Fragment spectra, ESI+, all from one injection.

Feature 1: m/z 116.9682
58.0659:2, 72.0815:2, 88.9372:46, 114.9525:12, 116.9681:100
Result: Reads as inorganic or metal-containing ion. Estimated probability 0.80. Elutes at 4.4 min.

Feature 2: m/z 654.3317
57.0707:15 = C4H9+, 83.0497:20 = C5H7O+, 92.0204:6, 147.1164:16 = C11H15+, 163.0150:4, 184.0736:10 = C5H15NO4P+, 239.0462:9, 259.1681:3, 337.0233:44, 393.0861:23 = C15H23O8P2+, 469.1169:9, 525.1797:39 = C25H35O8P2+, 581.2422:79 = C29H43O8P2+ loss of C4H11N, 582.2425:8, 637.3043:100, 638.3087:14
Result: Tentative composition C33H54NO8P2+. Likely class: Organic phosphoric acids and derivatives. Estimated probability 0.77. Elutes at 4.3 min.

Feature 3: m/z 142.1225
58.0659:38 = C3H8N+ loss of C5H8O, 60.0452:7 = C2H6NO+ loss of C6H10, 71.0609:8, 72.0450:7 = C3H6NO+ loss of C5H10, 83.0860:6 = C6H11+ loss of C2H5NO, 84.0813:100 = C5H10N+ loss of C3H6O, 92.0213:9, 100.1125:5 = C6H14N+ loss of C2H2O, 142.1226:62 = C8H16NO+ (precursor)
Result: C8H16NO+; most likely C8H15NO as [M+H]+. No structure assigned. Estimated probability 0.72. Elutes at 4.4 min.

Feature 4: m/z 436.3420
57.0707:12 = C4H9+, 71.0862:20 = C5H11+, 92.0223:3, 110.0715:26, 111.0749:8, 117.0100:5, 149.0231:100 = C8H5O3+, 167.0337:14 = C8H7O4+, 170.0919:14, 171.0953:8, 229.0021:7, 279.1573:3, 376.2591:7
Result: C26H46NO4+; most likely C26H42O4 as [M+NH4]+. No structure assigned. Likely class: Benzene and substituted derivatives. A better scan would help confirm this. Estimated probability 0.87. Elutes at 4.4 min.
Structure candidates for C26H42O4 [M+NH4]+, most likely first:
  Dinonyl phthalate, CCCCCCCCCOC(=O)c1ccccc1C(=O)OCCCCCCCCC: 0.10
  Octyl decyl phthalate, CCCCCCCCCCOC(=O)c1ccccc1C(=O)OCCCCCCCC: 0.05
  1-O-heptyl 2-O-undecyl benzene-1,2-dicarboxylate, CCCCCCCCCCCOC(=O)c1ccccc1C(=O)OCCCCCCC: 0.03
  bis(2-ethylheptyl) benzene-1,2-dicarboxylate, CCCCCC(CC)COC(=O)c1ccccc1C(=O)OCC(CC)CCCCC: 0.03
  something else: 0.79

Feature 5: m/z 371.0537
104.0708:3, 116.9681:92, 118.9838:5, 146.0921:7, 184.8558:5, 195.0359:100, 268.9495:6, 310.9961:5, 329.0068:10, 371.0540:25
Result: Reads as metal adduct ion. Estimated probability 0.78. Elutes at 4.5 min.

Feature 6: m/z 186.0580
84.9602:4, 88.0220:2 = C3H6NS+ loss of C5H6O2, 92.0206:1, 93.0577:4 = C6H7N+•, 106.0654:15 = C7H8N+ loss of CH4O2S, 130.1591:2, 168.0474:4 = C8H10NOS+ loss of H2O, 186.0579:100 = C8H12NO2S+ (precursor)
Result: Tentative composition C8H12NO2S+. Estimated probability 0.62. Elutes at 4.4 min.

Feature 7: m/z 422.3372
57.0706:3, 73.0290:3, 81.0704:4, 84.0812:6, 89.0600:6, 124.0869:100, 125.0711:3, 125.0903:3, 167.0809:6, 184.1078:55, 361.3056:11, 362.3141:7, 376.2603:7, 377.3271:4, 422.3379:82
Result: Low-mass fragments fit 124.0869 C6H10N3+, 89.0600 C4H9O2+, 84.0812 C5H10N+. Elutes at 4.4 min.

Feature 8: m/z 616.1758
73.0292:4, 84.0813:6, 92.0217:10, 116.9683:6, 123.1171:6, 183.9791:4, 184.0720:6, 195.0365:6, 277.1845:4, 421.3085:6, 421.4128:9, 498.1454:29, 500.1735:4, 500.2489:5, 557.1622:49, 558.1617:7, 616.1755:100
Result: Low-mass fragments fit 123.1171 C9H15+, 84.0813 C5H10N+. Elutes at 4.5 min.

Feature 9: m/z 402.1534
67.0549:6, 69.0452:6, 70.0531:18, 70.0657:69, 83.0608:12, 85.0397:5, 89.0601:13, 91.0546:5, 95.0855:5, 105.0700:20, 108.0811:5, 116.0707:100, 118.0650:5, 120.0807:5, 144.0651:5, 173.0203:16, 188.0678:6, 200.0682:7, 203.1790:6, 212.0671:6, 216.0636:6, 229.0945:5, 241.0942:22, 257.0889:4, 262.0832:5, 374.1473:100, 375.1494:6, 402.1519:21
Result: Candidate ion formulas, none certain: C15H25N5O6P+, score 0.11. Low-mass fragments fit 120.0807 C8H10N+, 116.0707 C5H10NO2+, 108.0811 C7H10N+, 105.0700 C8H9+, 95.0855 C7H11+, 89.0601 C4H9O2+, 83.0608 C4H7N2+, 70.0657 C4H8N+, 69.0452 C3H5N2+. Commonly read as 70.0657 (proline immonium), though other structures fit. Elutes at 4.5 min.

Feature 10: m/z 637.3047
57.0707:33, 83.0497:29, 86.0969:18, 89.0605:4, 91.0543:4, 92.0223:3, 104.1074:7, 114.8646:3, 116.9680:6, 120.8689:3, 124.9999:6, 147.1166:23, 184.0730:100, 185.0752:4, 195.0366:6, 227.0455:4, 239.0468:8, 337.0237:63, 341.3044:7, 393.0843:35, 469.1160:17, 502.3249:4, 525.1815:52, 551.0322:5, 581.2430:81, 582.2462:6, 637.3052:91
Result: Losses from the precursor: C4H8 to 581.2430. Low-mass fragments fit 104.1074 C5H14NO+, 86.0969 C5H12N+, 83.0497 C5H7O+. Elutes at 4.3 min.

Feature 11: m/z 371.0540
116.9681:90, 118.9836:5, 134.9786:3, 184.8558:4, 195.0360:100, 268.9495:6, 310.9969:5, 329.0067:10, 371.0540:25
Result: Reads as metal adduct ion. Estimated probability 0.78. Elutes at 4.4 min.

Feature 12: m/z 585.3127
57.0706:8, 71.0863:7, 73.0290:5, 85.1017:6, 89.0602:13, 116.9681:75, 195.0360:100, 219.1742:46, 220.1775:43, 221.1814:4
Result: Low-mass fragments fit 89.0602 C4H9O2+, 85.1017 C6H13+. Elutes at 4.4 min.

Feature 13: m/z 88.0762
70.0658:31 = C4H8N+ loss of H2O, 72.0450:11 = C3H6NO+ loss of CH4, 72.0813:2, 72.9986:2, 88.0761:100 = C4H10NO+ (precursor)
Result: C4H10NO+; most likely C4H9NO as [M+H]+. No structure assigned. Estimated probability 0.83. Elutes at 4.4 min.

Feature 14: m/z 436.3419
57.0707:9 = C4H9+, 71.0862:25 = C5H11+, 73.0288:4, 81.0704:4 = C6H9+, 83.0499:4 = C5H7O+, 83.0861:5 = C6H11+, 95.0860:5 = C7H11+, 117.0100:9, 149.0231:100 = C8H5O3+, 165.0313:9, 167.0340:12 = C8H7O4+, 183.0421:5, 229.0024:13, 279.1595:4 = C16H23O4+, 376.2585:8
Result: C26H46NO4+; most likely C26H42O4 as [M+NH4]+. No structure assigned. Likely class: Benzene and substituted derivatives. Estimated probability 0.89. Elutes at 4.3 min.

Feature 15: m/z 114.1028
55.0186:9, 55.0550:4, 58.0659:6 = C3H8N+ loss of C2H4N2, 70.0657:6 = C4H8N+ loss of CH4N2, 71.0610:100 = C3H7N2+ loss of C2H5N, 72.0450:9, 72.0814:19 = C4H10N+ loss of CH2N2, 79.0547:4, 88.9372:11, 96.0812:22, 114.1027:67 = C5H12N3+ (precursor)
Result: C5H12N3+; most likely C5H11N3 as [M+H]+. No structure assigned. Estimated probability 0.73. Elutes at 4.3 min.

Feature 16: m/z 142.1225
58.0659:33 = C3H8N+ loss of C5H8O, 60.0451:6 = C2H6NO+ loss of C6H10, 71.0610:4, 72.0449:3, 83.0860:9 = C6H11+ loss of C2H5NO, 84.0813:100 = C5H10N+ loss of C3H6O, 85.0846:3, 92.0195:3, 100.1126:4, 142.1225:66 = C8H16NO+ (precursor)
Result: C8H16NO+; most likely C8H15NO as [M+H]+. No structure assigned. Estimated probability 0.72. Elutes at 4.5 min.

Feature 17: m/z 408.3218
104.0709:58 = C4H10NO2+, 128.0818:7 = C5H10N3O+, 146.0922:100 = C5H12N3O2+, 408.3215:61 = C23H42N3O3+ (precursor)
Result: C23H42N3O3+; most likely C23H41N3O3 as [M+H]+. No structure assigned. Estimated probability 0.86. Elutes at 4.4 min.
Structure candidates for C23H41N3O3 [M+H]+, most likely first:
  CCCCCC=CCC=CCCCCCCCC(=O)NC(=N)N(C)CC(=O)OC (in silico): 0.20
  something else: 0.80

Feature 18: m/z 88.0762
70.0658:35 = C4H8N+ loss of H2O, 72.0450:13 = C3H6NO+ loss of CH4, 72.0814:2, 72.9987:2, 88.0762:100 = C4H10NO+ (precursor)
Result: C4H10NO+; most likely C4H9NO as [M+H]+. No structure assigned. Estimated probability 0.83. Elutes at 4.3 min.

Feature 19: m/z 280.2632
55.0550:10 = C4H7+, 57.0707:18 = C4H9+, 67.0549:33 = C5H7+, 69.0706:31 = C5H9+, 71.0863:14 = C5H11+, 79.0547:7 = C6H7+, 81.0704:47 = C6H9+, 83.0860:26 = C6H11+, 93.0701:12 = C7H9+, 95.0859:56 = C7H11+, 97.1015:17 = C7H13+, 100.0760:7 = C5H10NO+, 105.0700:9 = C8H9+, 107.0857:11 = C8H11+, 109.1014:32 = C8H13+, 119.0855:11 = C9H11+, 121.1011:15 = C9H13+, 123.1167:15 = C9H15+, 133.1013:12 = C10H13+, 137.1325:9 = C10H17+, 147.1166:11 = C11H15+, 149.0231:100, 149.1320:9 = C11H17+, 150.0264:23, 163.1477:7 = C12H19+, 245.2252:27, 263.2365:32, 280.2629:51 = C18H34NO+ (precursor)
Result: Composition C18H34NO+; not identified further. Estimated probability 0.96. Elutes at 4.3 min.

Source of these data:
Sample origin: Homo sapiens
MS platform: Q-Exactive MS
Study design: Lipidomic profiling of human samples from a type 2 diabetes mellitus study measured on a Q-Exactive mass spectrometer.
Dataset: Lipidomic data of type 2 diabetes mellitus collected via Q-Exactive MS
